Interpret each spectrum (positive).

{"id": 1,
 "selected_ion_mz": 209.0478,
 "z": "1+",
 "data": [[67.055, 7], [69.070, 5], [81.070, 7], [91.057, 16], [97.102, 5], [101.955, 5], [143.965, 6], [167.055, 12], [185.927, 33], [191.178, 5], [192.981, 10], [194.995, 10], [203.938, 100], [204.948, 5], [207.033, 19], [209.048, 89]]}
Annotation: Likely inorganic or metal-containing ion. Retention time: 0.2 min.

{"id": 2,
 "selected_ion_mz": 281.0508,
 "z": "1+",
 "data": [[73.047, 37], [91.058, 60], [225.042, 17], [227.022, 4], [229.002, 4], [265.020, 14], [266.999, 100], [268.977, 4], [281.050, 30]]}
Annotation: Likely siloxane background ion. Retention time: 0.2 min.

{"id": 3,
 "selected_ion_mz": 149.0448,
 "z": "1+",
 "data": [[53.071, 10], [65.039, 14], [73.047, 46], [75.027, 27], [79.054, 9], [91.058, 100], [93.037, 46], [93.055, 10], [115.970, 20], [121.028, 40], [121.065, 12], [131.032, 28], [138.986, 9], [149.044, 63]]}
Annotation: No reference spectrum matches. No formula scored well. By mass alone: 93.055 C3H9O3+, 79.054 C6H7+. Retention time: 0.2 min.

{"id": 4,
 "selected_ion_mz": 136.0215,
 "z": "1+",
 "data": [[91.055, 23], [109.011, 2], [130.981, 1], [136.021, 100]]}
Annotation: Ion formula probably C7H6NS+. Retention time: 0.2 min.

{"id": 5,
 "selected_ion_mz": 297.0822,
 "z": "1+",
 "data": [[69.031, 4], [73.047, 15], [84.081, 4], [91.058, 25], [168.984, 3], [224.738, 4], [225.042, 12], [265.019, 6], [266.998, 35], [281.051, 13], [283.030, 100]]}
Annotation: Probably not a sample metabolite as such: iron adduct ion, FeC10H25O4S+. Retention time: 0.2 min.

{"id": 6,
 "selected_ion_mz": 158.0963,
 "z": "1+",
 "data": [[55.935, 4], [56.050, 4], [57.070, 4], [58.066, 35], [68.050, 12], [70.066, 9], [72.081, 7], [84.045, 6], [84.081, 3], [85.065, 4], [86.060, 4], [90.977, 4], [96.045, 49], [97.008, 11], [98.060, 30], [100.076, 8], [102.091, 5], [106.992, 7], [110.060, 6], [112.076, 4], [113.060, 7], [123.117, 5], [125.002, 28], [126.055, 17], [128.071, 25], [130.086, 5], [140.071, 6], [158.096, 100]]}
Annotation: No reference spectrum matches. No formula scored well. By mass alone: 70.066 C4H8N+, 68.050 C4H6N+, 58.066 C3H8N+, 57.070 C4H9+, 56.050 C3H6N+. Commonly read as 70.066 (proline immonium), though other structures fit. Retention time: 0.3 min.

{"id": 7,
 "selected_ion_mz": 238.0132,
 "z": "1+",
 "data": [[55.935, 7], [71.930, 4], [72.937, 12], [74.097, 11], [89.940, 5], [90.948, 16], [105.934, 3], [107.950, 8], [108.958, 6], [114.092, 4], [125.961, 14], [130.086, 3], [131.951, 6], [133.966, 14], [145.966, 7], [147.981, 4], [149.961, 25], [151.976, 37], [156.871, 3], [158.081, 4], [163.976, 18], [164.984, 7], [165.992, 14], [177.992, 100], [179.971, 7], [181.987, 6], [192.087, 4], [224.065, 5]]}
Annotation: Likely inorganic or metal-containing ion. Retention time: 0.3 min.

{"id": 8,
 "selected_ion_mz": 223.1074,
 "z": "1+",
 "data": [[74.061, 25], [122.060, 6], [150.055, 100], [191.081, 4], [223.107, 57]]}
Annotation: Likely formula C11H14N2O3 ([M+H]+, ion C11H15N2O3+). Retention time: 0.4 min.
Assigned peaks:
m/z 223.107 C11H15N2O3+ (precursor)
m/z 191.081 C10H11N2O2+ (loss of CH4O)
m/z 150.055 C8H8NO2+ (loss of C3H7NO)
m/z 122.060 C7H8NO+
m/z 74.061 C3H8NO+

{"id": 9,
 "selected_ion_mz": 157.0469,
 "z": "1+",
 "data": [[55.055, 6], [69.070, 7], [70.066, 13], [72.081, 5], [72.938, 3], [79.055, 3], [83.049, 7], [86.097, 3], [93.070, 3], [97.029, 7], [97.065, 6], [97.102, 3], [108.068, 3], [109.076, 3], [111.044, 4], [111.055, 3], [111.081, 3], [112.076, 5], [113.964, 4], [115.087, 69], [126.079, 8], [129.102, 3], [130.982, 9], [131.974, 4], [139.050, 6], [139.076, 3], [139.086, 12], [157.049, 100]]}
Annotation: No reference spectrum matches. No formula scored well. By mass alone: 55.055 C4H7+. Retention time: 0.4 min.

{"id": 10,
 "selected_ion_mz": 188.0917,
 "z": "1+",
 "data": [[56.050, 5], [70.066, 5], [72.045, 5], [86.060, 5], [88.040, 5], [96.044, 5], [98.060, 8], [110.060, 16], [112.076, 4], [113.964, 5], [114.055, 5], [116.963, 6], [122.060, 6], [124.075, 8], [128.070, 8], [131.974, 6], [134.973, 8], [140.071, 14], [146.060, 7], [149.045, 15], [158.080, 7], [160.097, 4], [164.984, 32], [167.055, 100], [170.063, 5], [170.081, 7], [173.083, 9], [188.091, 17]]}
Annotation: Likely siloxane background ion. Retention time: 0.4 min.

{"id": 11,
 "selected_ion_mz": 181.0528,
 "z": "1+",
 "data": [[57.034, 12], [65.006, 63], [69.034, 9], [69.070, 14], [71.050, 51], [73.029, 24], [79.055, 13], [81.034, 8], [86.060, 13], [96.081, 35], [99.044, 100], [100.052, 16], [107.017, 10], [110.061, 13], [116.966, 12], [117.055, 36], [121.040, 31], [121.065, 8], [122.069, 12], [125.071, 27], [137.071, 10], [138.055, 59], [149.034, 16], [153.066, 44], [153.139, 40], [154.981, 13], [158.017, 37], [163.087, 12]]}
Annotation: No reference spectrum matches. No formula scored well. By mass alone: 117.055 C5H9O3+, 79.055 C6H7+, 73.029 C3H5O2+, 71.050 C4H7O+, 69.070 C5H9+, 57.034 C3H5O+. Retention time: 0.4 min.

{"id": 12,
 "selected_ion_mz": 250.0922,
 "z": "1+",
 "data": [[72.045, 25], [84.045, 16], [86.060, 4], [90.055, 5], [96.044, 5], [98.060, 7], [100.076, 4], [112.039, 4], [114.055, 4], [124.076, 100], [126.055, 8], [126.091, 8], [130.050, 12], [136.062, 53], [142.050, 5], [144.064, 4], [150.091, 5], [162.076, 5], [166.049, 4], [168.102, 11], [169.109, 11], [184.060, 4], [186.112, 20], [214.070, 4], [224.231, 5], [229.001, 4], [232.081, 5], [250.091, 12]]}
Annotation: The ion is C9H16NO7+. A better scan would help confirm this. Retention time: 0.4 min.
Assigned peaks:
m/z 250.091 C9H16NO7+ (precursor)
m/z 184.060 C8H10NO4+ (loss of CH6O3)
m/z 162.076 C6H12NO4+ (loss of C3H4O3)
m/z 142.050 C6H8NO3+
m/z 130.050 C5H8NO3+
m/z 126.091 C7H12NO+
m/z 126.055 C6H8NO2+
m/z 124.076 C7H10NO+
m/z 114.055 C5H8NO2+
m/z 100.076 C5H10NO+
m/z 98.060 C5H8NO+
m/z 96.044 C5H6NO+
m/z 90.055 C3H8NO2+
m/z 86.060 C4H8NO+
m/z 84.045 C4H6NO+
m/z 72.045 C3H6NO+

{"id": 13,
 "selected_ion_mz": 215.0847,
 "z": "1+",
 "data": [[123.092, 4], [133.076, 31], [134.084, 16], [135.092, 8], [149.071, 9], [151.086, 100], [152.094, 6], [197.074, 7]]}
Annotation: Ion formula probably C9H15N2O2S+. Retention time: 0.4 min.
Assigned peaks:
m/z 197.074 C9H13N2OS+ (loss of H2O)
m/z 151.086 C8H11N2O+ (loss of CH4OS)
m/z 149.071 C8H9N2O+ (loss of CH6OS)
m/z 135.092 C8H11N2+ (loss of CH4O2S)
m/z 134.084 C8H10N2+•
m/z 133.076 C8H9N2+ (loss of CH6O2S)

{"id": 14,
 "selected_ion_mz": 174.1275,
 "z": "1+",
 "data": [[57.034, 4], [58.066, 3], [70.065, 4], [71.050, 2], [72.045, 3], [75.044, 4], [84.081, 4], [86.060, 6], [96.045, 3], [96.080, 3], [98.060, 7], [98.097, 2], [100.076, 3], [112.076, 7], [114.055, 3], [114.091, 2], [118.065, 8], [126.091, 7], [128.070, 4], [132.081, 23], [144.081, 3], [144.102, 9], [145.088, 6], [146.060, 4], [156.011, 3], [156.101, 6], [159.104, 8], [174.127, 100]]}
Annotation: Likely formula C12H15N ([M+H]+, ion C12H16N+). Retention time: 0.4 min.

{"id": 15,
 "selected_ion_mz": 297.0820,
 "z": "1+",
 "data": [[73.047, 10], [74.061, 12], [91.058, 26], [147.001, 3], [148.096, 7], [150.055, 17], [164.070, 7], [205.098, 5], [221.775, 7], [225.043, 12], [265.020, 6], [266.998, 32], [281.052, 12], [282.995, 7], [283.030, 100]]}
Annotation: Probably not a sample metabolite as such: iron adduct ion, FeC10H25O4S+. Retention time: 0.5 min.

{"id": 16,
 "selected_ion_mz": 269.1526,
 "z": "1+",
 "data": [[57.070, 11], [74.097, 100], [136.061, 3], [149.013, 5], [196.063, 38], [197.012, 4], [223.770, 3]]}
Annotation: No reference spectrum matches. Ranked ion formulas (unconfirmed): C13H22ClN4+, score 0.34. By mass alone: 74.097 C4H12N+, 57.070 C4H9+. Retention time: 0.5 min.

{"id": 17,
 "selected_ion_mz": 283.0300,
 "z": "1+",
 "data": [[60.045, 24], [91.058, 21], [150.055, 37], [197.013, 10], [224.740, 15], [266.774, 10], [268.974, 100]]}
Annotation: Likely inorganic or metal-containing ion. A better scan would help confirm this. Retention time: 0.5 min.

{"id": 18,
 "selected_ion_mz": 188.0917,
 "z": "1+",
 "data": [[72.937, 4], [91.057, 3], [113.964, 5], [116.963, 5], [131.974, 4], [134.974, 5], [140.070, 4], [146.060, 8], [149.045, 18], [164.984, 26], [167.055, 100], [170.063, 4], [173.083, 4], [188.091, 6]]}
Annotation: Likely siloxane background ion. Retention time: 0.5 min.

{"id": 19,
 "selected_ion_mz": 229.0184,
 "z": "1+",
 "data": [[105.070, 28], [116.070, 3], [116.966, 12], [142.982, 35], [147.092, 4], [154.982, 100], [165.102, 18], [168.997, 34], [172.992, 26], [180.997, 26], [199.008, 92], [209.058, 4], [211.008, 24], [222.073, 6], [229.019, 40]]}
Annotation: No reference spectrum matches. No formula scored well. Precursor loses H2O to 211.008, CH2O to 199.008, C2H4O2 to 168.997. By mass alone: 105.070 C8H9+. Retention time: 0.5 min.

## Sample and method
Sample origin: Streptomyces sp.
Instrument: Q Exactive HF
Title: Tuebingen Natural Product discover Class
Accession: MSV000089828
